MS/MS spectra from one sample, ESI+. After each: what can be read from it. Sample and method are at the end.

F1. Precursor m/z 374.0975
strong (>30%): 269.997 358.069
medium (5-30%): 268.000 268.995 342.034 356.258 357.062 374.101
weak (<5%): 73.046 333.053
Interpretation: Candidate ion formulas, none certain: C15H18F2N3O4S+, score 0.60. If right, neutral C15H17F2N3O4S, [M+H]+. If C15H18F2N3O4S+: main product ions: 358.069 C14H14F2N3O4S+, 269.997 C9H5FN3O4S+. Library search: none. Retention time: 22.0 min.

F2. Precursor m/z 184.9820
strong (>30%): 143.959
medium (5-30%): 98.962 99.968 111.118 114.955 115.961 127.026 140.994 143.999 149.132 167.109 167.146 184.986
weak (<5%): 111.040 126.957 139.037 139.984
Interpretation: Likely inorganic or metal-containing ion. Retention time: 22.0 min.

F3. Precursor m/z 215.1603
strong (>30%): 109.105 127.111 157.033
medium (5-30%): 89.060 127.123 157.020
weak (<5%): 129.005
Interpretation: Formula: undetermined. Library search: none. Retention time: 22.0 min.

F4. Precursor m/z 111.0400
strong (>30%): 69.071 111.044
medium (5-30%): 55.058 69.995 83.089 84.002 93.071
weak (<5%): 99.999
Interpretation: Formula: undetermined. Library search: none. Retention time: 22.0 min.

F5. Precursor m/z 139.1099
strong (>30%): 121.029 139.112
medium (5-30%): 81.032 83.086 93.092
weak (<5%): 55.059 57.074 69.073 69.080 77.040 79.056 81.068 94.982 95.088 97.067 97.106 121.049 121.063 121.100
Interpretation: Losses from the precursor: H2O to 121.100. Small ions: 83.086 C6H11+. Formula: undetermined. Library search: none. Retention time: 22.0 min.

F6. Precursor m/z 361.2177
strong (>30%): 129.018 [C5H5O4+] 185.080 [C9H13O4+]
medium (5-30%): 157.014 [C6H5O5+] 163.075 [C10H11O2+] 259.151 [C13H23O5+] 259.168 [C17H23O2+] 343.220
weak (<5%): 111.012 139.002 361.221 [precursor]
Interpretation: [M+H]+ of C18H32O7; probably Tributyl citrate, CCCCOC(=O)CC(O)(CC(=O)OCCCC)C(=O)OCCCC or a near isomer. Likely class: Carboxylic acids and derivatives. Retention time: 22.2 min.
Ranked candidates for C18H32O7 [M+H]+: Tributyl citrate, CCCCOC(=O)CC(O)(CC(=O)OCCCC)C(=O)OCCCC, p=39%; tris(2-methylpropyl) 2-hydroxypropane-1,2,3-tricarboxylate, CC(C)COC(=O)CC(O)(CC(=O)OCC(C)C)C(=O)OCC(C)C, p=5%; something else, p=56%

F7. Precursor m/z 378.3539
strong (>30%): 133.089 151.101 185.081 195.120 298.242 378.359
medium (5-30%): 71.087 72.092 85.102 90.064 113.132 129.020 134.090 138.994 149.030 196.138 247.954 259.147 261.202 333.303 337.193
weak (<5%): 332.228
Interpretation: Small ions: 113.132 C8H17+, 85.102 C6H13+, 71.087 C5H11+. Formula: undetermined. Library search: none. Retention time: 22.2 min.

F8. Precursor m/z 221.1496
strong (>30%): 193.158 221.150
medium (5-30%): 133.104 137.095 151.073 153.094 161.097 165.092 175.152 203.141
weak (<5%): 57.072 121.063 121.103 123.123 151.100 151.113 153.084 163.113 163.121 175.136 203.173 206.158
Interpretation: Best ion formula, uncertain: C12H22NaO2+. Another ion of the same compound would help confirm this. Retention time: 22.5 min.

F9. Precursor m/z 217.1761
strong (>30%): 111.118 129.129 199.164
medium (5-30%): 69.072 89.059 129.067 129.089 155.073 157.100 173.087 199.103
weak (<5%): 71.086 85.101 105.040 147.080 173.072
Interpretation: Small ions: 111.118 C8H15+. Formula: undetermined. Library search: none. Retention time: 22.5 min.

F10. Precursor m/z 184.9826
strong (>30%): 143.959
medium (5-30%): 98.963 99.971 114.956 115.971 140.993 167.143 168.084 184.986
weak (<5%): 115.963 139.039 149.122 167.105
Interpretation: Likely inorganic or metal-containing ion. Retention time: 22.5 min.

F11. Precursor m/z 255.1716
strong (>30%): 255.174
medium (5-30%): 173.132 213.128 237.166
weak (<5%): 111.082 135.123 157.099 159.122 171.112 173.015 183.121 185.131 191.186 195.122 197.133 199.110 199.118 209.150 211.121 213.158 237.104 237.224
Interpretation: Losses from the precursor: C4H8 to 199.110. Candidate ion formulas, none certain: C18H23O+, score 0.16. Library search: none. Retention time: 22.7 min.

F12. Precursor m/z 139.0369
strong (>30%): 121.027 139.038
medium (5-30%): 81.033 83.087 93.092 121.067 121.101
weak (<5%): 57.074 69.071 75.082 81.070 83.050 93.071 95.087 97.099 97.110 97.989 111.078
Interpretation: Losses from the precursor: H2O to 121.027. Formula: undetermined. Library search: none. Retention time: 22.7 min.

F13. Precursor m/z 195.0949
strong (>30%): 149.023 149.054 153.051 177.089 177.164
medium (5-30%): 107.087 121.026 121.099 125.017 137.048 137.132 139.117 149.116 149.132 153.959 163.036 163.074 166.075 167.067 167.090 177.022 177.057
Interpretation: Losses from the precursor: C2H6O to 149.054. Small ions: 107.087 C8H11+. Formula: undetermined. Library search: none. Retention time: 22.7 min.

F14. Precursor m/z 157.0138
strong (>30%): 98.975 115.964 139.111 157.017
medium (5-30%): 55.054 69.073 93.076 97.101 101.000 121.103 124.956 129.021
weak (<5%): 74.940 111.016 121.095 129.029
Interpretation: Formula: undetermined. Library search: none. Retention time: 22.8 min.

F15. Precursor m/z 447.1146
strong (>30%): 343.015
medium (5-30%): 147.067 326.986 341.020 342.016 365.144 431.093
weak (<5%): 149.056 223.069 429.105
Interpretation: Likely metal adduct ion. Retention time: 22.8 min.

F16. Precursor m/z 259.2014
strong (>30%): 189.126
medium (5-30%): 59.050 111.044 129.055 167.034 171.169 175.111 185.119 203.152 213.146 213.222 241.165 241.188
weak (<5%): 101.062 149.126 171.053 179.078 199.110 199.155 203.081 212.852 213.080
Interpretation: Small ions: 59.050 C3H7O+. Candidate ion formulas, none certain: C13H27N2O3+, score 0.45. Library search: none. Retention time: 22.8 min.

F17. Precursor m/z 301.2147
strong (>30%): 173.132 [C13H17+] 255.211 [C19H27+ (loss of CH2O2)] 301.215 [precursor]
medium (5-30%): 131.086 [C10H11+] 133.102 [C10H13+] 147.122 159.115 [C12H15+] 185.135 189.005 213.165 [C16H21+ (loss of C4H8O2)] 213.221 283.046 283.204 [C20H27O+ (loss of H2O)] 285.049
weak (<5%): 145.102 193.120 199.148 243.230 265.190 283.129 283.164 284.177
Interpretation: Tentatively dehydroabietic acid, CC(C)c1ccc2c(c1)CCC1C(C)(C(=O)O)CCCC21C (C20H28O2, [M+H]+). Likely class: Prenol lipids. Retention time: 23.0 min.
Ranked candidates for C20H28O2 [M+H]+: dehydroabietic acid, CC(C)c1ccc2c(c1)CCC1C(C)(C(=O)O)CCCC21C, p=62%; CCc1c(C)ccc2c1CCC1C(C)(C(=O)O)CCCC21C, p=4%; C=CC12CC3CCC4C(C)(C(=O)O)CCCC4(C)C3=CC1C2, p=4%; C=C1CC23C=C1CCC2C1(C)CCCC(C)(C(=O)O)C1CC3 (in silico), p=3%; CC(C)c1ccc2c(c1)CCC1C(C)(OC=O)CCCC21C, p=3%; something else, p=24%

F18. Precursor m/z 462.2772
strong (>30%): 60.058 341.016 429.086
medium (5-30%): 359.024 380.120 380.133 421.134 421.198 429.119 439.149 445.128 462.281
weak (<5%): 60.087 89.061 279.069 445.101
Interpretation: Likely siloxane background ion. Retention time: 23.3 min.

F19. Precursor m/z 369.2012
strong (>30%): 119.085 [C9H11+]
medium (5-30%): 135.084 327.078
weak (<5%): 257.252 311.210 323.239
Interpretation: Best ion formula, uncertain: C23H29O4+. A better scan would help confirm this. Retention time: 23.4 min.

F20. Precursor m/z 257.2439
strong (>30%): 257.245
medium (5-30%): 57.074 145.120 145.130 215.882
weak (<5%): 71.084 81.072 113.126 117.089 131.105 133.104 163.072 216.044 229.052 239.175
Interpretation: Best ion formula, uncertain: C16H33O2+. A better scan would help confirm this. Retention time: 24.2 min.

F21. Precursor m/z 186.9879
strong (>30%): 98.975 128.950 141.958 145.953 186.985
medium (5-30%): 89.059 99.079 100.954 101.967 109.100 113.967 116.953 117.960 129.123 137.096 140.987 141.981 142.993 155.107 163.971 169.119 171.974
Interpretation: Likely inorganic or metal-containing ion. Retention time: 25.9 min.

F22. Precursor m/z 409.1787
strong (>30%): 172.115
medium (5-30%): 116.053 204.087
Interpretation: Candidate ion formulas, none certain: C20H29N2O5S+, score 0.14. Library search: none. Retention time: 26.8 min.

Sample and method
Species: Aspergillus sydowii
MS platform: TripleTOF 5600
Treatment: 1 M NaCl (optimal)
Material: culture supernatant
Time: 4 days
Method: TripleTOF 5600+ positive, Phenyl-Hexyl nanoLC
Strain: EXF-12860
Study: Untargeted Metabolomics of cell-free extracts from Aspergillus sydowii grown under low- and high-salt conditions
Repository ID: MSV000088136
